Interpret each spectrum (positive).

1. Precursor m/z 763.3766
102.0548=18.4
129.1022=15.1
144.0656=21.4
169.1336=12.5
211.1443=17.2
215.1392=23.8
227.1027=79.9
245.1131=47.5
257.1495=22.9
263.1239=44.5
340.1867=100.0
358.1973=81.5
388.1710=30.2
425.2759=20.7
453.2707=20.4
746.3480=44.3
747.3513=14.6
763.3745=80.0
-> C36H52N8NaO9+; most likely C36H52N8O9 as [M+Na]+. No structure assigned. A better scan would help confirm this. Eluted at 3.0 min.
Assigned peaks: 102.0548 C4H8NO2+; 144.0656 C6H10NO3+; 169.1336 C9H17N2O+; 211.1443 C11H19N2O2+; 215.1392 C10H19N2O3+; 746.3480 C36H49N7NaO9+; 763.3745 precursor

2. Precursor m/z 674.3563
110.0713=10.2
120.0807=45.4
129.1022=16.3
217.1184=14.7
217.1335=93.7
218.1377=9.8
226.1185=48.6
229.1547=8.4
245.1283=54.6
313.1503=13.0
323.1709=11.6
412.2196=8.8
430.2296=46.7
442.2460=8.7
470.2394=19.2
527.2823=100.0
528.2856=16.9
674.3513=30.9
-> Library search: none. No formula scored well. Low-mass fragments fit 120.0807 C8H10N+. Eluted at 3.0 min.

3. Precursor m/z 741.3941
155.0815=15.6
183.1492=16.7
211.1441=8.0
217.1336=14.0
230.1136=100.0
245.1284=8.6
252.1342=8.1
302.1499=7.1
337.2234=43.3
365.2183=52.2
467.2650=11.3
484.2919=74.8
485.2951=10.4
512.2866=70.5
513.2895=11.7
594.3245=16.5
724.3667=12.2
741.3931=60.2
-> Tentatively CCC(C)C(NC(=O)C1CCCN1C(=O)CNC(=O)C1CCCN1C(=O)C(N)Cc1ccccc1)C(=O)N1CCCC1C(=O)NC(CC(N)=O)C(=O)O or a related isomer (C36H52N8O9, [M+H]+). Eluted at 3.0 min.
Chance of each structure for C36H52N8O9 [M+H]+: 55% CCC(C)C(NC(=O)C1CCCN1C(=O)CNC(=O)C1CCCN1C(=O)C(N)Cc1ccccc1)C(=O)N1CCCC1C(=O)NC(CC(N)=O)C(=O)O; 3% CC(C)CC(NC(=O)C1CCCN1C(=O)CNC(=O)C1CCCN1C(=O)C(N)Cc1ccccc1)C(=O)N1CCCC1C(=O)NC(CC(N)=O)C(=O)O (in silico); 42% not listed
Assigned peaks: 155.0815 C7H11N2O2+; 183.1492 C10H19N2O+; 211.1441 C11H19N2O2+; 217.1336 C13H17N2O+; 230.1136 C9H16N3O4+; 245.1284 C14H17N2O2+; 252.1342 C12H18N3O3+; 302.1499 C16H20N3O3+; 594.3245 C27H44N7O8+; 724.3667 C36H50N7O9+; 741.3931 precursor

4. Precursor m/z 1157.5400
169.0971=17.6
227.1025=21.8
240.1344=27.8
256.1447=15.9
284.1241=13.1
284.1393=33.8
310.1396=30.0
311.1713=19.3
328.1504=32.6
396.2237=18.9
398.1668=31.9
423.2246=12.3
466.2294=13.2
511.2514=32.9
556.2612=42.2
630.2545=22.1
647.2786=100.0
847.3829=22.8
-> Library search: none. No formula scored well. Eluted at 3.1 min.

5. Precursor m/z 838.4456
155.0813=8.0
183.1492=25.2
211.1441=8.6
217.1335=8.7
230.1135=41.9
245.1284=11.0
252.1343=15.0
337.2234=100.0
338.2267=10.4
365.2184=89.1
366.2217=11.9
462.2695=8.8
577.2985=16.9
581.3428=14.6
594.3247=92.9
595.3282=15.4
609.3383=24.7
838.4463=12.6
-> Tentatively CCC(C)C(NC(=O)C1CCCN1C(=O)CNC(=O)C1CCCN1C(=O)C(Cc1ccccc1)NC(=O)C1CCCN1)C(=O)N1CCCC1C(=O)NC(CC(N)=O)C(=O)O or a related isomer (C41H59N9O10, [M+H]+). Likely class: Peptidomimetics. Eluted at 3.1 min.
Chance of each structure for C41H59N9O10 [M+H]+: 51% CCC(C)C(NC(=O)C1CCCN1C(=O)CNC(=O)C1CCCN1C(=O)C(Cc1ccccc1)NC(=O)C1CCCN1)C(=O)N1CCCC1C(=O)NC(CC(N)=O)C(=O)O; 5% CC(C)CC(NC(=O)C1CCCN1C(=O)CNC(=O)C1CCCN1C(=O)C(Cc1ccccc1)NC(=O)C1CCCN1)C(=O)N1CCCC1C(=O)NC(CC(N)=O)C(=O)O (in silico); 44% not listed
Assigned peaks: 155.0813 C7H11N2O2+; 183.1492 C10H19N2O+; 211.1441 C11H19N2O2+; 217.1335 C13H17N2O+; 230.1135 C9H16N3O4+; 245.1284 C14H17N2O2+; 252.1343 C12H18N3O3+; 838.4463 precursor

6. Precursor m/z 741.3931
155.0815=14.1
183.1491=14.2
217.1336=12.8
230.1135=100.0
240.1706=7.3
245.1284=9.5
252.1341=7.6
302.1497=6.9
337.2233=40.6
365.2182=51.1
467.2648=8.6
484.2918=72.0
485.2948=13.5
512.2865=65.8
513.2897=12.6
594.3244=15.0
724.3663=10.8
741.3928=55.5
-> C36H53N8O9+; most likely C36H52N8O9 as [M+H]+. No structure assigned. Eluted at 3.1 min.
Chance of each structure for C36H52N8O9 [M+H]+: 47% CCC(C)C(NC(=O)C1CCCN1C(=O)CNC(=O)C1CCCN1C(=O)C(N)Cc1ccccc1)C(=O)N1CCCC1C(=O)NC(CC(N)=O)C(=O)O; 53% not listed
Assigned peaks: 155.0815 C7H11N2O2+; 183.1491 C10H19N2O+; 217.1336 C13H17N2O+; 230.1135 C9H16N3O4+; 240.1706 C12H22N3O2+; 245.1284 C14H17N2O2+; 252.1341 C12H18N3O3+; 302.1497 C16H20N3O3+; 594.3244 C27H44N7O8+; 724.3663 C36H50N7O9+; 741.3928 precursor

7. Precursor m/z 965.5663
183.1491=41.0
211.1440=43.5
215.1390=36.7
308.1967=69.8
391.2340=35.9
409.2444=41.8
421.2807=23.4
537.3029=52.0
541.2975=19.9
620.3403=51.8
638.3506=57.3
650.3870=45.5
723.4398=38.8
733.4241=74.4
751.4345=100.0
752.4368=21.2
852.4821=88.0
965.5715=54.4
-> Tentatively CCC(C)C(N)C(=O)N1CCCC1C(=O)N1CCCC1C(=O)NC(CC(C)C)C(=O)NC(C(=O)NC(CCC(N)=O)C(=O)NC(C(=O)N1CCCC1C(=O)NC(C(=O)O)C(C)C)C(C)O)C(C)O or a related isomer (C45H76N10O13, [M+H]+). Likely class: Polypeptides. Eluted at 3.1 min.
Chance of each structure for C45H76N10O13 [M+H]+: 50% CCC(C)C(N)C(=O)N1CCCC1C(=O)N1CCCC1C(=O)NC(CC(C)C)C(=O)NC(C(=O)NC(CCC(N)=O)C(=O)NC(C(=O)N1CCCC1C(=O)NC(C(=O)O)C(C)C)C(C)O)C(C)O; 50% not listed
Assigned peaks: 183.1491 C10H19N2O+; 211.1440 C11H19N2O2+; 215.1390 C10H19N2O3+; 308.1967 C16H26N3O3+; 965.5715 precursor

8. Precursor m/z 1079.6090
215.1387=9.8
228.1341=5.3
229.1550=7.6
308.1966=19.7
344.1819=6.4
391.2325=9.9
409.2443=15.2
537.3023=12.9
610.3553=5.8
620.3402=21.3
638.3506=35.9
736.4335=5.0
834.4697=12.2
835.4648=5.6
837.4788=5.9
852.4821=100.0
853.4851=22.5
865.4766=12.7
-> Tentatively CCC(C)C(NC(=O)C(N)CC(N)=O)C(=O)N1CCCC1C(=O)N1CCCC1C(=O)NC(CC(C)C)C(=O)NC(C(=O)NC(CCC(N)=O)C(=O)NC(C(=O)N1CCCC1C(=O)NC(C(=O)O)C(C)C)C(C)O)C(C)O or a related isomer (C49H82N12O15, [M+H]+). Likely class: Polypeptides. Eluted at 3.2 min.
Chance of each structure for C49H82N12O15 [M+H]+: 23% CCC(C)C(NC(=O)C(N)CC(N)=O)C(=O)N1CCCC1C(=O)N1CCCC1C(=O)NC(CC(C)C)C(=O)NC(C(=O)NC(CCC(N)=O)C(=O)NC(C(=O)N1CCCC1C(=O)NC(C(=O)O)C(C)C)C(C)O)C(C)O; 77% not listed
Assigned peaks: 215.1387 C10H19N2O3+; 228.1341 C10H18N3O3+; 229.1550 C11H21N2O3+; 308.1966 C16H26N3O3+

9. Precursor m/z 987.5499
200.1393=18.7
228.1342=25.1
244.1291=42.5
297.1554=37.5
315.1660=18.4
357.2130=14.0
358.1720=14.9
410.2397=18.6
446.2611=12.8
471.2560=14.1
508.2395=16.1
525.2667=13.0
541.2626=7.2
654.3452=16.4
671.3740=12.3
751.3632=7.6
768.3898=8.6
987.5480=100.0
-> C45H76N10NaO13+; most likely C45H76N10O13 as [M+Na]+. No structure assigned. Likely class: Polypeptides. This ion alone may not settle the call. Eluted at 3.2 min.
Assigned peaks: 200.1393 C9H18N3O2+; 228.1342 C10H18N3O3+; 987.5480 precursor

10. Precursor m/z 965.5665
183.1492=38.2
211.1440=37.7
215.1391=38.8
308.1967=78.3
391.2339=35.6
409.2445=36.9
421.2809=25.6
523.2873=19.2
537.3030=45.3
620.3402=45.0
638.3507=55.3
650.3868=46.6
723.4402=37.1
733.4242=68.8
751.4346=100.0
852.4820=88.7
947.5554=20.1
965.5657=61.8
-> Tentatively CCC(C)C(N)C(=O)N1CCCC1C(=O)N1CCCC1C(=O)NC(CC(C)C)C(=O)NC(C(=O)NC(CCC(N)=O)C(=O)NC(C(=O)N1CCCC1C(=O)NC(C(=O)O)C(C)C)C(C)O)C(C)O or a related isomer (C45H76N10O13, [M+H]+). Likely class: Polypeptides. Eluted at 3.2 min.
Chance of each structure for C45H76N10O13 [M+H]+: 50% CCC(C)C(N)C(=O)N1CCCC1C(=O)N1CCCC1C(=O)NC(CC(C)C)C(=O)NC(C(=O)NC(CCC(N)=O)C(=O)NC(C(=O)N1CCCC1C(=O)NC(C(=O)O)C(C)C)C(C)O)C(C)O; 50% not listed
Assigned peaks: 183.1492 C10H19N2O+; 211.1440 C11H19N2O2+; 215.1391 C10H19N2O3+; 308.1967 C16H26N3O3+; 947.5554 C45H75N10O12+; 965.5657 precursor

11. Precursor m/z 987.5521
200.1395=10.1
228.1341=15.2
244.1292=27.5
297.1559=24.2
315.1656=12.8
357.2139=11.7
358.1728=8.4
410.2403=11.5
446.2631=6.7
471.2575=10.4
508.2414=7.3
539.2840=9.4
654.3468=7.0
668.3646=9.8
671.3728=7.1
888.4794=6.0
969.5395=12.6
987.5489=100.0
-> C45H76N10NaO13+; most likely C45H76N10O13 as [M+Na]+. No structure assigned. Likely class: Polypeptides. This ion alone may not settle the call. Eluted at 3.3 min.
Assigned peaks: 200.1395 C9H18N3O2+; 228.1341 C10H18N3O3+; 969.5395 C45H74N10NaO12+; 987.5489 precursor

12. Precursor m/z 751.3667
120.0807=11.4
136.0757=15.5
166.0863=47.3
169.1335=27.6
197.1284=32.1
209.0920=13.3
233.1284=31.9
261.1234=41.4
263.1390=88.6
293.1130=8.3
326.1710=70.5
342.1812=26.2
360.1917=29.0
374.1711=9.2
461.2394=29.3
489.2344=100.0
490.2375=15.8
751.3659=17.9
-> [M+H]+ of C38H50N6O10; probably CC(C)C(NC(=O)C1CCCN1C(=O)C(N)Cc1ccc(O)cc1)C(=O)NC(CCC(=O)O)C(=O)N1CCCC1C(=O)NC(Cc1ccccc1)C(=O)O or a near isomer. Likely class: Carboxylic acids and derivatives. Eluted at 3.3 min.
Chance of each structure for C38H50N6O10 [M+H]+: 79% CC(C)C(NC(=O)C1CCCN1C(=O)C(N)Cc1ccc(O)cc1)C(=O)NC(CCC(=O)O)C(=O)N1CCCC1C(=O)NC(Cc1ccccc1)C(=O)O; 21% not listed
Assigned peaks: 120.0807 C8H10N+; 136.0757 C8H10NO+; 166.0863 C9H12NO2+; 169.1335 C9H17N2O+; 197.1284 C10H17N2O2+; 209.0920 C10H13N2O3+; 233.1284 C13H17N2O2+; 261.1234 C14H17N2O3+; 263.1390 C14H19N2O3+; 326.1710 C15H24N3O5+; 342.1812 C19H24N3O3+; 360.1917 C19H26N3O4+; 374.1711 C19H24N3O5+; 489.2344 C24H33N4O7+; 751.3659 precursor

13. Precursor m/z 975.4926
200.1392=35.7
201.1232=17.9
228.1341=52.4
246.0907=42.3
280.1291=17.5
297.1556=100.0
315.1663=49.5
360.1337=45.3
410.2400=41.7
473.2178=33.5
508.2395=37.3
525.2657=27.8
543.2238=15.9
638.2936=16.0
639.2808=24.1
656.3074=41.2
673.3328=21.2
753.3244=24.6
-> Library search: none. No formula scored well. Eluted at 3.3 min.

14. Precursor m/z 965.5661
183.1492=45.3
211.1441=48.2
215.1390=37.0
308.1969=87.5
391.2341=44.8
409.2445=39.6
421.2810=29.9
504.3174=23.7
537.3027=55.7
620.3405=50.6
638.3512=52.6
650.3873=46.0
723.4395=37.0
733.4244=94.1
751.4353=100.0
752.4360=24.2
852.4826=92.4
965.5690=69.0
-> Tentatively CCC(C)C(N)C(=O)N1CCCC1C(=O)N1CCCC1C(=O)NC(CC(C)C)C(=O)NC(C(=O)NC(CCC(N)=O)C(=O)NC(C(=O)N1CCCC1C(=O)NC(C(=O)O)C(C)C)C(C)O)C(C)O or a related isomer (C45H76N10O13, [M+H]+). Likely class: Polypeptides. Eluted at 3.3 min.
Chance of each structure for C45H76N10O13 [M+H]+: 50% CCC(C)C(N)C(=O)N1CCCC1C(=O)N1CCCC1C(=O)NC(CC(C)C)C(=O)NC(C(=O)NC(CCC(N)=O)C(=O)NC(C(=O)N1CCCC1C(=O)NC(C(=O)O)C(C)C)C(C)O)C(C)O; 50% not listed
Assigned peaks: 183.1492 C10H19N2O+; 211.1441 C11H19N2O2+; 215.1390 C10H19N2O3+; 308.1969 C16H26N3O3+; 965.5690 precursor

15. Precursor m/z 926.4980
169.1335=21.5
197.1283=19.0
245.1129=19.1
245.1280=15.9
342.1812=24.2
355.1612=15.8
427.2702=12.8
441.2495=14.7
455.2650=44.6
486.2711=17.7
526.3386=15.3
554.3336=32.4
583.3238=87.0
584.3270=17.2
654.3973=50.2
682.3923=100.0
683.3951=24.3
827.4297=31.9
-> Tentatively CCC(C)C(NC(=O)C(Cc1ccccc1)NC(=O)C1CCCN1C(=O)C1CCCN1C(=O)C(N)C(C)C)C(=O)NC(CCC(N)=O)C(=O)N1CCCC1C(=O)NC(CCC(=O)O)C(=O)O or a related isomer (C45H67N9O12, [M+H]+). Eluted at 3.3 min.
Assigned peaks: 169.1335 C9H17N2O+; 197.1283 C10H17N2O2+; 245.1129 C10H17N2O5+; 245.1280 C14H17N2O2+; 342.1812 C19H24N3O3+; 827.4297 C40H59N8O11+

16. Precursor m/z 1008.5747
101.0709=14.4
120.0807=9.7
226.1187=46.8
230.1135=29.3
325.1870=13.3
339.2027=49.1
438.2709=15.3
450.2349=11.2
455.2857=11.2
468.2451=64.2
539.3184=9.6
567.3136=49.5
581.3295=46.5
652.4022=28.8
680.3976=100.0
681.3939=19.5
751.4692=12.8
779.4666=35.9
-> Tentatively CCC(C)C(NC(=O)C(CCC(=O)O)NC(=O)C(CC(C)C)NC(=O)C(CCC(N)=O)NC(=O)C1CCCN1C(=O)C(N)C(C)C)C(=O)NC(C(=O)N1CCCC1C(=O)NC(CC(N)=O)C(=O)O)C(C)C or a related isomer (C46H77N11O14, [M+H]+). Eluted at 3.4 min.
Chance of each structure for C46H77N11O14 [M+H]+: 26% CCC(C)C(NC(=O)C(CCC(=O)O)NC(=O)C(CC(C)C)NC(=O)C(CCC(N)=O)NC(=O)C1CCCN1C(=O)C(N)C(C)C)C(=O)NC(C(=O)N1CCCC1C(=O)NC(CC(N)=O)C(=O)O)C(C)C; 74% not listed
Assigned peaks: 101.0709 C4H9N2O+; 120.0807 C8H10N+; 226.1187 C10H16N3O3+; 230.1135 C9H16N3O4+

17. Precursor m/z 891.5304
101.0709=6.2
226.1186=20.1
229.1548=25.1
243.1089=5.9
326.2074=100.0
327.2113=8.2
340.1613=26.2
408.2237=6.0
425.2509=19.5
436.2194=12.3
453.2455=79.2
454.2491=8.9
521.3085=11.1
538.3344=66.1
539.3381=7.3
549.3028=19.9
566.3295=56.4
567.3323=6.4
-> Tentatively CCC(C)C(NC(=O)C(CC(N)=O)NC(=O)C(CCC(N)=O)NC(=O)C1CCCN1C(=O)C(N)CC(C)C)C(=O)N1CCCC1C(=O)N1CCCC1C(=O)NC(CC(C)C)C(=O)O or a related isomer (C42H70N10O11, [M+H]+). Eluted at 3.4 min.
Chance of each structure for C42H70N10O11 [M+H]+: 13% CCC(C)C(NC(=O)C(CC(N)=O)NC(=O)C(CCC(N)=O)NC(=O)C1CCCN1C(=O)C(N)CC(C)C)C(=O)N1CCCC1C(=O)N1CCCC1C(=O)NC(CC(C)C)C(=O)O; 87% not listed
Assigned peaks: 101.0709 C4H9N2O+; 226.1186 C10H16N3O3+; 229.1548 C11H21N2O3+

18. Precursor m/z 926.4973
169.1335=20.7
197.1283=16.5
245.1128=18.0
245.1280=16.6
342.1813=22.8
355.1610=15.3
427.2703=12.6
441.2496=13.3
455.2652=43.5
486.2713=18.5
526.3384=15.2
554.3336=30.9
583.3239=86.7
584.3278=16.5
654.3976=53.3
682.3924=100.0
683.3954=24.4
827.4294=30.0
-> Tentatively CCC(C)C(NC(=O)C(Cc1ccccc1)NC(=O)C1CCCN1C(=O)C1CCCN1C(=O)C(N)C(C)C)C(=O)NC(CCC(N)=O)C(=O)N1CCCC1C(=O)NC(CCC(=O)O)C(=O)O or a related isomer (C45H67N9O12, [M+H]+). Eluted at 3.4 min.
Assigned peaks: 169.1335 C9H17N2O+; 197.1283 C10H17N2O2+; 245.1128 C10H17N2O5+; 245.1280 C14H17N2O2+; 342.1813 C19H24N3O3+; 827.4294 C40H59N8O11+

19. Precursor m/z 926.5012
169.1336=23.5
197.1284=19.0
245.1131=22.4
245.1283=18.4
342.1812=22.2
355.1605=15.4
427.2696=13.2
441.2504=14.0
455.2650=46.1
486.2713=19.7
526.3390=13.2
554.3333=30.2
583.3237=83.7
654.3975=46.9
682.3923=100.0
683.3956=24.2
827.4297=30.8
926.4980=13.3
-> Tentatively CCC(C)C(NC(=O)C(Cc1ccccc1)NC(=O)C1CCCN1C(=O)C1CCCN1C(=O)C(N)C(C)C)C(=O)NC(CCC(N)=O)C(=O)N1CCCC1C(=O)NC(CCC(=O)O)C(=O)O or a related isomer (C45H67N9O12, [M+H]+). Eluted at 3.5 min.
Assigned peaks: 169.1336 C9H17N2O+; 197.1284 C10H17N2O2+; 245.1131 C10H17N2O5+; 245.1283 C14H17N2O2+; 342.1812 C19H24N3O3+; 827.4297 C40H59N8O11+; 926.4980 precursor

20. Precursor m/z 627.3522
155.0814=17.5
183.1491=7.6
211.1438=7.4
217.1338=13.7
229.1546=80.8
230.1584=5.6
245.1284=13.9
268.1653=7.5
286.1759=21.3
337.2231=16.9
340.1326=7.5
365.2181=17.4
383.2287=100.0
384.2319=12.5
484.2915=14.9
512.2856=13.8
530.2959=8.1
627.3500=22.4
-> Tentatively Isoleucine, L-prolyl-phenylalanyl-prolylglycyl-prolyl-, CCC(C)C(NC(=O)C1CCCN1C(=O)CNC(=O)C1CCCN1C(=O)C(Cc1ccccc1)NC(=O)C1CCCN1)C(=O)O or a related isomer (C32H46N6O7, [M+H]+). Likely class: Polypeptides. Eluted at 3.5 min.
Chance of each structure for C32H46N6O7 [M+H]+: 70% Isoleucine, L-prolyl-phenylalanyl-prolylglycyl-prolyl-, CCC(C)C(NC(=O)C1CCCN1C(=O)CNC(=O)C1CCCN1C(=O)C(Cc1ccccc1)NC(=O)C1CCCN1)C(=O)O; 3% CC(C)CC(NC(=O)C1CCCN1C(=O)CNC(=O)C1CCCN1C(=O)C(Cc1ccccc1)NC(=O)C1CCCN1)C(=O)O (in silico); 27% not listed
Assigned peaks: 155.0814 C7H11N2O2+; 183.1491 C10H19N2O+; 211.1438 C11H19N2O2+; 217.1338 C13H17N2O+; 229.1546 C11H21N2O3+; 245.1284 C14H17N2O2+; 268.1653 C13H22N3O3+; 286.1759 C13H24N3O4+; 340.1326 C23H18NO2+; 365.2181 C18H29N4O4+; 383.2287 C18H31N4O5+; 484.2915 C26H38N5O4+; 512.2856 C27H38N5O5+; 530.2959 C27H40N5O6+; 627.3500 precursor

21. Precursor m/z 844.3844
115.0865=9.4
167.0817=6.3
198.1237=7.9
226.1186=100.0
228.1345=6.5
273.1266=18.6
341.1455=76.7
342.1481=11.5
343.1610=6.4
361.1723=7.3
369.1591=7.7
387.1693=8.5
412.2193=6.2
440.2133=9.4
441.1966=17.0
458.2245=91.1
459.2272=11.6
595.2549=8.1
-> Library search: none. No formula scored well. Low-mass fragments fit 167.0817 C8H11N2O2+, 115.0865 C5H11N2O+. Eluted at 3.5 min.

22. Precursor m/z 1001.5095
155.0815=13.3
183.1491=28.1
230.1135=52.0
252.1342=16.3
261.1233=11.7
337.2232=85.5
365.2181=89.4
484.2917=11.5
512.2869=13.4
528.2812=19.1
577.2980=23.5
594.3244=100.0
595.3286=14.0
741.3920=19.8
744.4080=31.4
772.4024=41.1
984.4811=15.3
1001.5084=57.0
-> Tentatively CCC(C)C(NC(=O)C1CCCN1C(=O)CNC(=O)C1CCCN1C(=O)C(Cc1ccccc1)NC(=O)C1CCCN1C(=O)C(N)Cc1ccc(O)cc1)C(=O)N1CCCC1C(=O)NC(CC(N)=O)C(=O)O or a related isomer (C50H68N10O12, [M+H]+). Likely class: Carboxylic acids and derivatives. Eluted at 3.6 min.
Chance of each structure for C50H68N10O12 [M+H]+: 38% CCC(C)C(NC(=O)C1CCCN1C(=O)CNC(=O)C1CCCN1C(=O)C(Cc1ccccc1)NC(=O)C1CCCN1C(=O)C(N)Cc1ccc(O)cc1)C(=O)N1CCCC1C(=O)NC(CC(N)=O)C(=O)O; 62% not listed
Assigned peaks: 155.0815 C7H11N2O2+; 183.1491 C10H19N2O+; 230.1135 C9H16N3O4+; 252.1342 C12H18N3O3+; 261.1233 C14H17N2O3+; 984.4811 C50H66N9O12+; 1001.5084 precursor

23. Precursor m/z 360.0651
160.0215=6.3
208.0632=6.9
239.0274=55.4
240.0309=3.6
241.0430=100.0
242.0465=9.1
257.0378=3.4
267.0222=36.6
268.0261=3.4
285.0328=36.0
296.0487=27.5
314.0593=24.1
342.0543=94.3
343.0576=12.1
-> [M+H]+ of C16H13N3O5S, probably Indolokine A8, O=C(O)CNC(=O)C1=NC(C(=O)O)=C(c2c[nH]c3ccccc23)SC1. Likely class: Carboxylic acids and derivatives. Eluted at 3.6 min.
Chance of each structure for C16H13N3O5S [M+H]+: 74% Indolokine A8, O=C(O)CNC(=O)C1=NC(C(=O)O)=C(c2c[nH]c3ccccc23)SC1; 26% not listed
Assigned peaks: 160.0215 C9H6NS+; 239.0274 C13H7N2OS+; 241.0430 C13H9N2OS+; 285.0328 C14H9N2O3S+ (*C(=O)C1=NC(C(=O)O)=C(c2c[nH]c3ccccc23)SC1); 296.0487 C15H10N3O2S+; 314.0593 C15H12N3O3S+; 342.0543 C16H12N3O4S+

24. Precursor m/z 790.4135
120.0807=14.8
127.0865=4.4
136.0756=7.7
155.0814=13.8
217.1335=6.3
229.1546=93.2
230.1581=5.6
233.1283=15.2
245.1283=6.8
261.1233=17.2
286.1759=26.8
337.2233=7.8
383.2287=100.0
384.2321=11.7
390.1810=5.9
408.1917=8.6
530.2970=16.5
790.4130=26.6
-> [M+H]+ of C41H55N7O9; probably CCC(C)C(NC(=O)C1CCCN1C(=O)CNC(=O)C1CCCN1C(=O)C(Cc1ccccc1)NC(=O)C1CCCN1C(=O)C(N)Cc1ccc(O)cc1)C(=O)O or a near isomer. Eluted at 3.7 min.
Chance of each structure for C41H55N7O9 [M+H]+: 72% CCC(C)C(NC(=O)C1CCCN1C(=O)CNC(=O)C1CCCN1C(=O)C(Cc1ccccc1)NC(=O)C1CCCN1C(=O)C(N)Cc1ccc(O)cc1)C(=O)O; 28% not listed
Assigned peaks: 120.0807 C8H10N+; 127.0865 C6H11N2O+; 136.0756 C8H10NO+; 155.0814 C7H11N2O2+; 217.1335 C13H17N2O+; 229.1546 C11H21N2O3+; 233.1283 C13H17N2O2+; 245.1283 C14H17N2O2+; 261.1233 C14H17N2O3+; 390.1810 C23H24N3O3+; 530.2970 C27H40N5O6+; 790.4130 precursor

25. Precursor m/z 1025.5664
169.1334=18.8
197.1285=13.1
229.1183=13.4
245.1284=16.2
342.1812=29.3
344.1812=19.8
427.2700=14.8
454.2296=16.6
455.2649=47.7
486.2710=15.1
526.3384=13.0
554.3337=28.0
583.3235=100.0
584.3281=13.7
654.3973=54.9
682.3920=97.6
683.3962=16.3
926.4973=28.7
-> Tentative composition C50H77N10O13+. Eluted at 3.7 min.
Assigned peaks: 169.1334 C9H17N2O+; 197.1285 C10H17N2O2+; 229.1183 C10H17N2O4+; 245.1284 C14H17N2O2+; 342.1812 C19H24N3O3+; 926.4973 C45H68N9O12+

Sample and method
Source: Streptomyces sp.
Mass spectrometer: Q Exactive
Extract: methanol
Time: 14 days
Method: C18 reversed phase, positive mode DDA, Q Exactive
Medium: ISP-2 agar
Material: culture extract
Dataset: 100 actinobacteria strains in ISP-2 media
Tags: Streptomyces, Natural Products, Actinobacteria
